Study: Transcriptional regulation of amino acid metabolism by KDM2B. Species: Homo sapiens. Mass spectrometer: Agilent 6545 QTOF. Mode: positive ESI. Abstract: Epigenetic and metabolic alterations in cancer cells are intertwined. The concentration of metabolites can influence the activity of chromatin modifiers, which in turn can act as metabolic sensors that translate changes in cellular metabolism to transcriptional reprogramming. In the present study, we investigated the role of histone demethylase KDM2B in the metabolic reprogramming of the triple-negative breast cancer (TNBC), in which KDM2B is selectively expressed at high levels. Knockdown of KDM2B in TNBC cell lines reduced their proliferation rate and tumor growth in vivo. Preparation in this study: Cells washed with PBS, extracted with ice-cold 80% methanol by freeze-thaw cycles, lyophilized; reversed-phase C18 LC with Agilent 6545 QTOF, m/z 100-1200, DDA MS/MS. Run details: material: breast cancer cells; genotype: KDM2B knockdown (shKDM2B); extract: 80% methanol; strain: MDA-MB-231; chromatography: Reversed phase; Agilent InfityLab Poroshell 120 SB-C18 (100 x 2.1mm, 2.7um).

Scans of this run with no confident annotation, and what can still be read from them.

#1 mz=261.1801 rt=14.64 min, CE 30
57.071 [1362](C4H9+)  59.038 [4646]  60.045 [818](C2H6NO+)  69.071 [1985](C5H9+)  72.045 [9999](C3H6NO+)  81.071 [1405](C6H9+)  83.086 [1789](C6H11+)  86.060 [4687](C4H8NO+)  95.086 [1651](C7H11+)  97.065 [1231](C6H9O+)  98.073 [3186]  100.076 [1721](C5H10NO+)  107.086 [969](C8H11+)  109.101 [1345](C8H13+)  113.097 [893](C7H13O+)  114.092 [2793](C6H12NO+)  115.100 [810]  121.102 [1439](C9H13+)  123.082 [799](C8H11O+)  128.108 [7812](C7H14NO+)  135.117 [1116](C10H15+)  142.124 [6039](C8H16NO+)  149.134 [979](C11H17+)  150.137 [825]  156.139 [1238](C9H18NO+)  163.148 [1545]  185.178 [4021]  245.175 [911]
C12H25N2O4+; most likely C12H24N2O4 as [M+H]+. No structure assigned.

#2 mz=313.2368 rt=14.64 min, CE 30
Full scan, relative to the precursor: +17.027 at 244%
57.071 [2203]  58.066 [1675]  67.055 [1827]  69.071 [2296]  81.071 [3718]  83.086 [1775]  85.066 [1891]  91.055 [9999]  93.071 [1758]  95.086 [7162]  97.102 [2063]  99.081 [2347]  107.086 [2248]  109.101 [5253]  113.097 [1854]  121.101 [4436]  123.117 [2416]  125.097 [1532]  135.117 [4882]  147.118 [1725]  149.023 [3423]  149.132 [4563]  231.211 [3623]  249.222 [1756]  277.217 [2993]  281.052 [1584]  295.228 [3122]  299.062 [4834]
Losses from the precursor: H2O to 295.228, 2 H2O to 277.217, CH2O2 + H2O to 249.222. By mass alone: 135.117 C10H15+, 125.097 C8H13O+, 121.101 C9H13+, 113.097 C7H13O+, 109.101 C8H13+, 107.086 C8H11+, 99.081 C6H11O+, 97.102 C7H13+, 95.086 C7H11+, 93.071 C7H9+, 91.055 C7H7+, 83.086 C6H11+, 81.071 C6H9+, 69.071 C5H9+, 58.066 C3H8N+. Often a marker: 91.055 (benzyl or tropylium); isomers are possible.

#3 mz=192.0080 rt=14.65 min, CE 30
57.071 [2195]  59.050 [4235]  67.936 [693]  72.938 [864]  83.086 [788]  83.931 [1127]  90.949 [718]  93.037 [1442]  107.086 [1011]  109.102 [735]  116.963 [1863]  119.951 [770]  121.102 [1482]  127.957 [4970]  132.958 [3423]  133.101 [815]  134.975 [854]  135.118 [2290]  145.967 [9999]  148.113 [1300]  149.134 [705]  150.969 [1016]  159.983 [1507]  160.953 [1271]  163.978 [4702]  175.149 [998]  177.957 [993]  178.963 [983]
Reads as inorganic or metal-containing ion.

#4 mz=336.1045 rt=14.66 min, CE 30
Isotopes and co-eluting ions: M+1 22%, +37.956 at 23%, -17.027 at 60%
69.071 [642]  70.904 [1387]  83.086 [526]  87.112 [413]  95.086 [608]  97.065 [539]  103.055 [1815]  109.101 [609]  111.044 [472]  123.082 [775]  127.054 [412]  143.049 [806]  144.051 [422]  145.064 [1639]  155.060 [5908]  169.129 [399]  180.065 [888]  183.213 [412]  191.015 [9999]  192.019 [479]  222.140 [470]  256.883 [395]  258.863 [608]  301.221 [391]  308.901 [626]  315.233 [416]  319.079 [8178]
C20H18NO2S+; most likely C20H14O2S as [M+NH4]+. No structure assigned.

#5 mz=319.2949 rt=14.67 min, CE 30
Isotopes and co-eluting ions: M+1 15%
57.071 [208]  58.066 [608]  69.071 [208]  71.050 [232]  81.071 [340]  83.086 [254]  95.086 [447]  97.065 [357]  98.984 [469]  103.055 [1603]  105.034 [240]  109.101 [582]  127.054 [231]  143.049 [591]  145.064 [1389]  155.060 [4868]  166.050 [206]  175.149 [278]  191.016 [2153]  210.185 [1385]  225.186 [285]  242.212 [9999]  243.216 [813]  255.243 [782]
By mass alone: 109.101 C8H13+, 103.055 C8H7+, 58.066 C3H8N+.

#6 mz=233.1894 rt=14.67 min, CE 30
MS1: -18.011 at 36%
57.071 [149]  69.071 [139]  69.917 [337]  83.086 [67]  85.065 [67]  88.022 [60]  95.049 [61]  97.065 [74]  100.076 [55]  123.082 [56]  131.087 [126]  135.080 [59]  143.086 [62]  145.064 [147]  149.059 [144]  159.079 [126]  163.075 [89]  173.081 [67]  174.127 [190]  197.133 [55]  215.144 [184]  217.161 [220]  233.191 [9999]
Ion formula probably C16H25O+. A better scan would help confirm this.

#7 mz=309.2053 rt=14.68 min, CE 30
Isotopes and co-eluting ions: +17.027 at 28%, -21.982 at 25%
57.071 [1083](C4H9+)  69.071 [381]  83.086 [656](C6H11+)  85.029 [9999](C4H5O2+)  86.033 [263]  87.045 [635](C4H7O2+)  107.086 [328]  109.101 [276]  111.081 [299]  115.039 [9325](C5H7O3+)  121.101 [349]  123.080 [515](C8H11O+)  137.096 [524](C9H13O+)  147.118 [355]  161.097 [583](C11H13O+)  165.054 [344]  175.111 [2201]  179.106 [563]  193.123 [1769](C12H17O2+)  203.106 [1112]  221.117 [9193]  222.122 [573]  247.167 [296]  249.185 [476]  253.144 [1407](C14H21O4+ loss of C4H8)  265.182 [304]  277.147 [295]  309.205 [452](C18H29O4+ (precursor))
C18H29O4+; most likely C18H28O4 as [M+H]+. No structure assigned.

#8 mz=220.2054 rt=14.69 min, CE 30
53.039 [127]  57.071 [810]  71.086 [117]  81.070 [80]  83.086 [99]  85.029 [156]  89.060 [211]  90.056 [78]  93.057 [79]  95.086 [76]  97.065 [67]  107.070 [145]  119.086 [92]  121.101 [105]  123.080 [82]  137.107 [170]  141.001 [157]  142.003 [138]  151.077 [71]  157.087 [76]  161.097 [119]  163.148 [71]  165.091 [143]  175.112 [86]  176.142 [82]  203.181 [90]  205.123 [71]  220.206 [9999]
The ion is C15H26N+.
